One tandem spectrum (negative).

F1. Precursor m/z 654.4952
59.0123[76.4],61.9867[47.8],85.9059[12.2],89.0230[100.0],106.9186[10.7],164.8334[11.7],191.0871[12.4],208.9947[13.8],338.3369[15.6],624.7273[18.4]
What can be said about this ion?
Ion formula probably C37H68NO8-. Much of the strong signal is not assigned to this ion. RT 3.5 min. Energy setting: 32.5.

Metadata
Sample origin: Homo sapiens
Acquired on: Thermo Q Exactive Orbitrap
Extract: methanol
Material: whole blood
Clinical group: maple syrup urine disease
Method: reversed-phase C18, negative mode
Run details: sample source: Whole blood; disease state: MSUD
Study: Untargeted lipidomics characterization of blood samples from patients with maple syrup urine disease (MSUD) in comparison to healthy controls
